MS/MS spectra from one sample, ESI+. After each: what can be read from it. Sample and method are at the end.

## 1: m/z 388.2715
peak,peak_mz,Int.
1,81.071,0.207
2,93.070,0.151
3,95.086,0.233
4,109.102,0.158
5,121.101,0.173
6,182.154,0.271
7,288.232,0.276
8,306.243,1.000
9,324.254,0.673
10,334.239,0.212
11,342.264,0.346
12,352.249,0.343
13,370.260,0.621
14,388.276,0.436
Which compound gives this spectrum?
Ranked ion formulas (unconfirmed): C20H38NO6+ (score 0.83, explains 100%). Top candidate: [M+H]+ of C20H37NO6. Assuming C20H38NO6+: fragments: 370.260 C20H36NO5+, 352.249 C20H34NO4+, 342.264 C19H36NO4+, 334.239 C20H32NO3+, 324.254 C19H34NO3+, 306.243 C19H32NO2+, 288.232 C19H30NO+, 182.154 C11H20NO+, 109.102 C8H13+, 95.086 C7H11+, 93.070 C7H9+, 81.071 C6H9+. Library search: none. RT 5.8 min.

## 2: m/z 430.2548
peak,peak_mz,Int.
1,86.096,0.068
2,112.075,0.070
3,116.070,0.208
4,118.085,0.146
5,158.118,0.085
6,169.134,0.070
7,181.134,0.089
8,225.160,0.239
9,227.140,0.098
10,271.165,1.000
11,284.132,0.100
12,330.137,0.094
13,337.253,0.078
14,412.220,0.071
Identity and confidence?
Tentative composition C23H37NNaO5+. This ion alone may not settle the call. RT 5.9 min.

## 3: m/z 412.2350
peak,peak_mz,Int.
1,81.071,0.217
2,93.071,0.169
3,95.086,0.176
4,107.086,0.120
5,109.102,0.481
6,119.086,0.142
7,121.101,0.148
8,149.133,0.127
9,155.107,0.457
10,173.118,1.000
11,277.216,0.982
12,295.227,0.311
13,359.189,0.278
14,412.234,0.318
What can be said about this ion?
Ion C18H38NO7S+, likely [M+NH4]+ of C18H34O7S; structure open. Confidence 0.77. RT 5.9 min.
Assigned peaks: 81.071 C6H9+; 93.071 C7H9+; 95.086 C7H11+; 107.086 C8H11+; 109.102 C8H13+; 119.086 C9H11+; 149.133 C11H17+; 155.107 C9H15O2+; 173.118 C9H17O3+; 359.189 C18H31O5S+ loss of 2 H2O + NH3; 412.234 C18H38NO7S+ (precursor)

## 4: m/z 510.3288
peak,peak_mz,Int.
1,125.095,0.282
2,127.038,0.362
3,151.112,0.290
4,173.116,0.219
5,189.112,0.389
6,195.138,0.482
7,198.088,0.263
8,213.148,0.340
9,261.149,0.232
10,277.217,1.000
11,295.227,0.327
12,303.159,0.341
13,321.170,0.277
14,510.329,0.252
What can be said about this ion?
Ion C24H48NO10+, likely [M+NH4]+ of C24H44O10; structure open. Confidence 0.86. RT 5.9 min.
Assigned peaks: 151.112 C10H15O+; 189.112 C9H17O4+; 195.138 C12H19O2+; 213.148 C12H21O3+; 261.149 C16H21O3+; 277.217 C18H29O2+; 510.329 C24H48NO10+ (precursor)

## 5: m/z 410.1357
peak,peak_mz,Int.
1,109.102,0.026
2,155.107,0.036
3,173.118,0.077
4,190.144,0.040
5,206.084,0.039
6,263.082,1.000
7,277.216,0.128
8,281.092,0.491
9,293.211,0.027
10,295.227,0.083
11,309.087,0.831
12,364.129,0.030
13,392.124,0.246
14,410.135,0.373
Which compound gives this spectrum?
Ion C21H20N3O6+, likely [M+H]+ of C21H19N3O6; structure open. Confidence 0.77. RT 5.9 min.
Assigned peaks: 263.082 C16H11N2O2+; 281.092 C16H13N2O3+; 309.087 C17H13N2O4+; 392.124 C21H18N3O5+ loss of H2O; 410.135 C21H20N3O6+ (precursor)
Possible structures for C21H19N3O6 [M+H]+ (probability): CC(O)C(NC(=O)c1cc2c([nH]c3ccccc32)c(-c2ccc(CO)o2)n1)C(=O)O (in silico) (0.15); not listed (0.85)

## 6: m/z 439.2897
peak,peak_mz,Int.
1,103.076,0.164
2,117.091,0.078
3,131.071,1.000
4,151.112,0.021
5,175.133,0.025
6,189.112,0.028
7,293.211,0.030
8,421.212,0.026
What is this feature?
Ion C21H43O9+, likely [M+H]+ of C21H42O9; structure open. Confidence 0.86. RT 6.0 min.
Assigned peaks: 103.076 C5H11O2+; 117.091 C6H13O2+; 131.071 C6H11O3+
Possible structures for C21H42O9 [M+H]+ (probability): CC(O)COC(C)COC(C)COC(C)COC(C)COC(C)COC(C)C(=O)O (in silico) (0.15); CC(O)COC(C)COC(C)COC(C)COC(C)COC(C)COCCC(=O)O (0.09); not listed (0.76)

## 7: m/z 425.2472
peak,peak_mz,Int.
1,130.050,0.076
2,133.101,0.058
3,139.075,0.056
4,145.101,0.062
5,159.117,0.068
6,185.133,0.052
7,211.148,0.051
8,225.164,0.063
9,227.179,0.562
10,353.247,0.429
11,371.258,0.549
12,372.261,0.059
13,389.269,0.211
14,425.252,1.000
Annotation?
Small ions: 159.117 C12H15+, 145.101 C11H13+, 133.101 C10H13+, 130.050 C5H8NO3+. No formula scored well. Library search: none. RT 6.1 min.

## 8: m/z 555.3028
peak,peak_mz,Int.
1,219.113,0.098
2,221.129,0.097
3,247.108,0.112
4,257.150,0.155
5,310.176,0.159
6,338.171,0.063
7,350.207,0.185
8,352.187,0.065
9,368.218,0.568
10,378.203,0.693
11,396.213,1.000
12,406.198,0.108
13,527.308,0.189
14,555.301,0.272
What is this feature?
Neutral losses: CO to 527.308. Ranked ion formulas (unconfirmed): C26H43N4O9+ (score 0.12, explains 97%). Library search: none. RT 6.1 min.

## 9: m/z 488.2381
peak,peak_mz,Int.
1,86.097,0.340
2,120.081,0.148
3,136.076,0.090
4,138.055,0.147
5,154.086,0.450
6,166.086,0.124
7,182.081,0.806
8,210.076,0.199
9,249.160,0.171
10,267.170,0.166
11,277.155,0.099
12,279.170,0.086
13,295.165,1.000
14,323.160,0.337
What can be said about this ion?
Small ions: 120.081 C8H10N+, 86.097 C5H12N+. Ranked ion formulas (unconfirmed): C25H34N3O7+ (score 0.21, explains 98%). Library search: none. RT 6.1 min.

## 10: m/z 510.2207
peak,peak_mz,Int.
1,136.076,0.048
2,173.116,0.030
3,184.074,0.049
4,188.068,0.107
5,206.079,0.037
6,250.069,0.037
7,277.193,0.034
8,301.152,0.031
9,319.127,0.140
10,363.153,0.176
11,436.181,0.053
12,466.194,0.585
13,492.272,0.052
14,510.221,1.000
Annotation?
Tentative composition C25H33N3NaO7+. Confidence 0.54. RT 6.1 min.
Assigned peaks: 136.076 C8H10NO+; 184.074 C10H11NNaO+; 188.068 C9H11NNaO2+; 206.079 C9H13NNaO3+; 301.152 C15H22N2NaO3+; 319.127 C14H20N2NaO5+; 363.153 C16H24N2NaO6+; 466.194 C23H29N3NaO6+ loss of C2H4O; 510.221 C25H33N3NaO7+ (precursor)

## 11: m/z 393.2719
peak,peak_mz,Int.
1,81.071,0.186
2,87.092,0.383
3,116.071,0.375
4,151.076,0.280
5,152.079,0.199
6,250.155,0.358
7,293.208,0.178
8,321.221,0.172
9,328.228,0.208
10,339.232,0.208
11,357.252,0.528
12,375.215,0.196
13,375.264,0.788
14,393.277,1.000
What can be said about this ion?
Tentative composition C22H37N2O4+. Confidence 0.72. RT 6.2 min.
Assigned peaks: 81.071 C6H9+; 87.092 C4H11N2+; 116.071 C5H10NO2+; 151.076 C9H11O2+; 328.228 C21H30NO2+ loss of CH7NO2; 375.264 C22H35N2O3+ loss of H2O; 393.277 C22H37N2O4+ (precursor)

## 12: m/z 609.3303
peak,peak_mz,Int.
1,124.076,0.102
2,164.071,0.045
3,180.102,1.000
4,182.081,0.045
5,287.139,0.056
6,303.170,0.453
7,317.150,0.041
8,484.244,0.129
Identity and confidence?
Ion C33H45N4O7+, likely [M+H]+ of C33H44N4O7; structure open. Confidence 0.86. RT 6.2 min.
Assigned peaks: 124.076 C7H10NO+; 164.071 C9H10NO2+; 180.102 C10H14NO2+; 182.081 C9H12NO3+; 287.139 C16H19N2O3+; 303.170 C17H23N2O3+; 317.150 C17H21N2O4+; 484.244 C26H34N3O6+
Possible structures for C33H44N4O7 [M+H]+ (probability): CCC1=C(C)C(Cc2[nH]c(Cc3[nH]c(CC4NC(=O)C(C)=C4CCO)c(C)c3CCC(=O)O)c(CCC(=O)O)c2C)NC1=O (0.30); CC=C1C(=O)NC(Cc2[nH]c(Cc3[nH]c(=CC4NC(=O)C(C)C4CC)c(=CO)c3CCC(=O)O)c(CCC(=O)O)c2C)C1C (0.04); CCC1C(=O)NC(Cc2[nH]c(Cc3[nH]c(C=C4NC(=O)C(C)C4CC)c(C)c3CCC(=O)O)c(CCC(=O)O)c2C)C1=CO (0.04); not listed (0.62)

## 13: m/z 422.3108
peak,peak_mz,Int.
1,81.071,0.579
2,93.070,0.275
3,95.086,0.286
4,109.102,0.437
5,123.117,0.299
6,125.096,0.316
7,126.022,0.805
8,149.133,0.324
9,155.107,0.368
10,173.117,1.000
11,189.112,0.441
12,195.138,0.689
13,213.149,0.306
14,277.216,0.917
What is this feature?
Likely the lipid MG 18:1;O3 (C21H40O7, [M+NH4]+). Confidence 0.81. RT 6.2 min.
Assigned peaks: 81.071 C6H9+; 93.070 C7H9+; 95.086 C7H11+; 109.102 C8H13+; 123.117 C9H15+; 125.096 C8H13O+; 149.133 C11H17+; 155.107 C9H15O2+; 173.117 C9H17O3+; 189.112 C9H17O4+; 195.138 C12H19O2+; 213.149 C12H21O3+; 277.216 C18H29O2+

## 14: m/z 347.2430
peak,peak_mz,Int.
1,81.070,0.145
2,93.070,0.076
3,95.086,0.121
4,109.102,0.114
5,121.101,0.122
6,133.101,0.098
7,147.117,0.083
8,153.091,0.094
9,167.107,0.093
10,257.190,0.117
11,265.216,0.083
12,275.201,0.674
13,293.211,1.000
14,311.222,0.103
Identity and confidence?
Ion C18H35O6+, likely [M+H]+ of C18H34O6; structure open. Class: Fatty Acyls. Confidence 0.99. RT 6.3 min.
Assigned peaks: 81.070 C6H9+; 93.070 C7H9+; 95.086 C7H11+; 109.102 C8H13+; 133.101 C10H13+; 147.117 C11H15+; 153.091 C9H13O2+; 167.107 C10H15O2+; 257.190 C18H25O+ loss of H10O5; 265.216 C17H29O2+ loss of CH6O4; 275.201 C18H27O2+ loss of H8O4; 293.211 C18H29O3+ loss of 3 H2O; 311.222 C18H31O4+ loss of 2 H2O
Possible structures for C18H34O6 [M+H]+ (probability): Phloionic acid, O=C(O)CCCCCCCC(O)C(O)CCCCCCCC(=O)O (0.30); not listed (0.70)

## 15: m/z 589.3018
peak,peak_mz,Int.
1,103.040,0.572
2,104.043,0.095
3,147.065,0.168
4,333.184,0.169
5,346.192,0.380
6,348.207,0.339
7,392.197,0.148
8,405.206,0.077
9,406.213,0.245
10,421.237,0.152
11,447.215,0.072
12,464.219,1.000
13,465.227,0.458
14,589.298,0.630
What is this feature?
Small ions: 103.040 C4H7O3+. No formula scored well. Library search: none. RT 6.4 min.

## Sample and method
Source: Mus musculus
Instrument: Q Exactive
Study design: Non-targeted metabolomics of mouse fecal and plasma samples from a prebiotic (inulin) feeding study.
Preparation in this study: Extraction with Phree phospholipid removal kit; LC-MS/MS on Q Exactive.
Treatment: inulin prebiotic
Extract: Phree phospholipid removal kit
Material: feces
Title: Plasma and Fecal Samples
Tags: metabolomics, plasma
Accession: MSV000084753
